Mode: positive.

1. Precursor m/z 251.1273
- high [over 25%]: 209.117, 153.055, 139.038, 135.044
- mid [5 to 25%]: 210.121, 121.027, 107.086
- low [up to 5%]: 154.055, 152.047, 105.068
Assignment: Ion C14H19O4+, likely [M+H]+ of C14H18O4; structure open. RT = 4.7 min.
Assigned peaks: 107.086 = C8H11+; 121.027 = C7H5O2+; 135.044 = C8H7O2+; 139.038 = C7H7O3+; 153.055 = C8H9O3+; 209.117 = C12H17O3+

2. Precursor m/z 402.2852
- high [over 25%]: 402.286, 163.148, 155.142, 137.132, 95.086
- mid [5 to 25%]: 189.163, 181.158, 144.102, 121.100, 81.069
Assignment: Small ions: 163.148 C12H19+, 144.102 C7H14NO2+, 137.132 C10H17+, 121.100 C9H13+, 95.086 C7H11+, 81.069 C6H9+. Formula: undetermined. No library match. RT = 4.5 min

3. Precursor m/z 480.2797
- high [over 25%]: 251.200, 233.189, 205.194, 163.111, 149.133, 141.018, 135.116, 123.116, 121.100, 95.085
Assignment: Ion C22H42NO10+, likely [M+NH4]+ of C22H38O10; structure open. RT = 4.6 min.
Assigned peaks: 95.085 = C7H11+; 123.116 = C9H15+; 135.116 = C10H15+; 141.018 = C6H5O4+; 149.133 = C11H17+; 163.111 = C11H15O+; 205.194 = C15H25+; 233.189 = C16H25O+; 251.200 = C16H27O2+

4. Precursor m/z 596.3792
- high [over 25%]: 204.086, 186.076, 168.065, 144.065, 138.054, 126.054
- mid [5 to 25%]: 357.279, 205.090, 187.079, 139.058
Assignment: [M+H]+ of C32H53NO9; a weak lead is CC(=O)NC1C(OC2CC3C4CCC(C(C)CCC(=O)O)C4(C)CCC3C3(C)CCC(O)CC23)OC(CO)C(O)C1O or something close to it. Likely class: Steroids and steroid derivatives. RT = 4.6 min.
Ranked candidates for C32H53NO9 [M+H]+: CC(=O)NC1C(OC2CC3C4CCC(C(C)CCC(=O)O)C4(C)CCC3C3(C)CCC(O)CC23)OC(CO)C(O)C1O, p=0.11; CC(=O)NC1C(OC2CCC3(C)C(C2)CC(O)C2C3CCC3(C)C(C(C)CCC(=O)O)CCC23)OC(CO)C(O)C1O, p=0.08; CC(=O)NC1C(OC2CC3CC(O)CCC3(C)C3CCC4(C)C(C(C)CCC(=O)O)CCC4C23)OC(CO)C(O)C1O, p=0.05; CC(=O)NC1C(OC2CCC3(C)C(CCC4C3CC(O)C3(C)C(C(C)CCC(=O)O)CCC43)C2)OC(CO)C(O)C1O, p=0.05; CC(=O)NC1C(OC2CCC3(C)C(C2)C(O)CC2C4CCC(C(C)CCC(=O)O)C4(C)CCC23)OC(CO)C(O)C1O, p=0.04; none of these, p=0.67
Assigned peaks: 126.054 = C6H8NO2+; 138.054 = C7H8NO2+; 144.065 = C6H10NO3+; 168.065 = C8H10NO3+; 186.076 = C8H12NO4+; 204.086 = C8H14NO5+; 357.279 = C24H37O2+

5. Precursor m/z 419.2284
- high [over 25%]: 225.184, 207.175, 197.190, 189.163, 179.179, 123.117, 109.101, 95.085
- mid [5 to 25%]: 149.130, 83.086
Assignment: Ion C20H35O9+, likely [M+H]+ of C20H34O9; structure open. RT = 4.4 min.
Assigned peaks: 83.086 = C6H11+; 95.085 = C7H11+; 109.101 = C8H13+; 123.117 = C9H15+; 179.179 = C13H23+; 189.163 = C14H21+; 197.190 = C13H25O+; 207.175 = C14H23O+; 225.184 = C14H25O2+

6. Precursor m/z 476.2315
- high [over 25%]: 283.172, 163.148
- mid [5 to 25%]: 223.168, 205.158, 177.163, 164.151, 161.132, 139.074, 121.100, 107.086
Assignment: Small ions: 163.148 C12H19+, 161.132 C12H17+, 107.086 C8H11+. Formula: undetermined. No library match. RT = 4.8 min

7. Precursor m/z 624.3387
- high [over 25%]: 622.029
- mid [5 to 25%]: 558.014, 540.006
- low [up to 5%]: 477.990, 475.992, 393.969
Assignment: Tentative composition C32H50NO11+. This scan alone may not settle the call. Some main peaks are unassigned, so the spectrum may be mixed. RT = 4.5 min

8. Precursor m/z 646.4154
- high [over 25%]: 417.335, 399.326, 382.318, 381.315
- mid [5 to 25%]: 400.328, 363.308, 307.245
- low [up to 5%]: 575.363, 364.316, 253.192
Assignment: Ion C33H60NO11+, likely [M+NH4]+ of C33H56O11; structure open. RT = 4.9 min

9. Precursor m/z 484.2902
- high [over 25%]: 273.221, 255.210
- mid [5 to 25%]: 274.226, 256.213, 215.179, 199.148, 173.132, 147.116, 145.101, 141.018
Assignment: Likely Androsterone glucuronide, CC12CCC3C(CCC4CC(OC5OC(C(=O)O)C(O)C(O)C5O)CCC43C)C1CCC2=O or a close isomer (C25H38O8, [M+NH4]+). Likely class: Steroids and steroid derivatives. RT = 4.7 min.
Ranked candidates for C25H38O8 [M+NH4]+: Androsterone glucuronide, CC12CCC3C(CCC4CC(OC5OC(C(=O)O)C(O)C(O)C5O)CCC43C)C1CCC2=O, p=0.75; 5alpha-dihydrotestosterone 17-O-(beta-glucuronate), CC12CCC(=O)CC1CCC1C2CCC2(C)C(OC3OC(C(=O)O)C(O)C(O)C3O)CCC12, p=0.05; none of these, p=0.20
Assigned peaks: 141.018 = C6H5O4+; 145.101 = C11H13+; 147.116 = C11H15+; 173.132 = C13H17+; 199.148 = C15H19+; 215.179 = C16H23+; 255.210 = C19H27+; 273.221 = C19H29O+

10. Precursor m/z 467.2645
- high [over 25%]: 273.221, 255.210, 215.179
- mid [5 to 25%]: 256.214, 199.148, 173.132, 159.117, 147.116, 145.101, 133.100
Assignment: [M+H]+ of C25H38O8; a weak lead is Androsterone glucuronide, CC12CCC3C(CCC4CC(OC5OC(C(=O)O)C(O)C(O)C5O)CCC43C)C1CCC2=O or something close to it. Likely class: Steroids and steroid derivatives. RT = 4.8 min.
Ranked candidates for C25H38O8 [M+H]+: Androsterone glucuronide, CC12CCC3C(CCC4CC(OC5OC(C(=O)O)C(O)C(O)C5O)CCC43C)C1CCC2=O, p=0.59; 5alpha-dihydrotestosterone 17-O-(beta-glucuronate), CC12CCC(=O)CC1CCC1C2CCC2(C)C(OC3OC(C(=O)O)C(O)C(O)C3O)CCC12, p=0.15; CC12CCC3C(CCC4CC(OC(=O)C(O)C(O)C(O)C(O)C=O)CCC43C)C1CCC2=O, p=0.04; CC12CCC3C(CCC4CC(OC(=O)C5OC(O)C(O)C(O)C5O)CCC43C)C1CCC2=O, p=0.03; none of these, p=0.19
Assigned peaks: 133.100 = C10H13+; 145.101 = C11H13+; 147.116 = C11H15+; 159.117 = C12H15+; 173.132 = C13H17+; 199.148 = C15H19+; 215.179 = C16H23+; 255.210 = C19H27+; 273.221 = C19H29O+

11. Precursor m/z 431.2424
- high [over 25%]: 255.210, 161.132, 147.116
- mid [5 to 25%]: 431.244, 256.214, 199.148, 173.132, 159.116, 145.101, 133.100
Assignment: Likely Androsterone glucuronide, CC12CCC3C(CCC4CC(OC5OC(C(=O)O)C(O)C(O)C5O)CCC43C)C1CCC2=O or a close isomer (C25H38O8, [M+H-2H2O]+). Likely class: Steroids and steroid derivatives. RT = 4.7 min.
Ranked candidates for C25H38O8 [M+H-2H2O]+: Androsterone glucuronide, CC12CCC3C(CCC4CC(OC5OC(C(=O)O)C(O)C(O)C5O)CCC43C)C1CCC2=O, p=0.82; 5alpha-dihydrotestosterone 17-O-(beta-glucuronate), CC12CCC(=O)CC1CCC1C2CCC2(C)C(OC3OC(C(=O)O)C(O)C(O)C3O)CCC12, p=0.06; none of these, p=0.12
Assigned peaks: 133.100 = C10H13+; 145.101 = C11H13+; 147.116 = C11H15+; 159.116 = C12H15+; 161.132 = C12H17+; 173.132 = C13H17+; 199.148 = C15H19+; 255.210 = C19H27+; 431.244 = C25H35O6+ precursor

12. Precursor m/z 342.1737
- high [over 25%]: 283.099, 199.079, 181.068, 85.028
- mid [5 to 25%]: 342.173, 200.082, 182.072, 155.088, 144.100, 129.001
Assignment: Mass differences fit C3H9N to 283.099. Tentative formulas, best first: C17H28NO4S+ (score 0.79, explains 73%). If right, neutral C17H27NO4S, [M+H]+. Under C17H28NO4S+: fragments: 283.099 C14H19O4S+, 199.079 C10H15O2S+, 181.068 C10H13OS+, 155.088 C9H15S+, 129.001 C5H5O2S+, 85.028 C4H5O2+. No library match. RT = 4.6 min

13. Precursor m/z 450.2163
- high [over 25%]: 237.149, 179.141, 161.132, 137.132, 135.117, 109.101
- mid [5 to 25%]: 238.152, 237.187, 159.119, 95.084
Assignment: Small ions: 161.132 C12H17+, 137.132 C10H17+, 135.117 C10H15+, 109.101 C8H13+, 95.084 C7H11+. Formula: undetermined. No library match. RT = 4.5 min

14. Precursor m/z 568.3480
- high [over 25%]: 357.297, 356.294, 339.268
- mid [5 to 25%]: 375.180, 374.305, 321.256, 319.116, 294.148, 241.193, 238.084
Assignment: Ion C30H50NO9+, likely [M+H]+ of C30H49NO9; structure open. Likely class: Steroids and steroid derivatives. RT = 4.8 min.
Ranked candidates for C30H49NO9 [M+H]+: CC(CCC(N)=O)C1CCC2C3CCC4CC(OC5OC(C(=O)O)C(O)C(O)C5O)CCC4(C)C3CC(O)C12C (in silico), p=0.18; none of these, p=0.82
Assigned peaks: 238.084 = C15H12NO2+; 241.193 = C18H25+; 294.148 = C19H20NO2+; 339.268 = C24H35O+; 356.294 = C24H38NO+; 374.305 = C24H40NO2+

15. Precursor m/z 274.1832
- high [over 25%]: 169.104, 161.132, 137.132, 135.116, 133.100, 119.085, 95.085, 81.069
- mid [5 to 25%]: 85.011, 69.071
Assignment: Tentative composition C14H28NO2S+. RT = 4.7 min.
Assigned peaks: 69.071 = C5H9+; 81.069 = C6H9+; 85.011 = C4H5S+; 95.085 = C7H11+; 119.085 = C9H11+; 133.100 = C10H13+; 135.116 = C10H15+; 137.132 = C10H17+; 161.132 = C12H17+; 169.104 = C10H17S+

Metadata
Source: Homo sapiens
MS platform: maXis
Study design: Human urine from 10 individuals was aliquoted in biological triplicates and stored under five different conditions. The study compares how storage method affects the urine metabolome.
Material: urine
Treatment: flash freeze
Title: Urine Storage Study 5.16.22
Tags: Human, Urine, Metabolomics, Storage Study
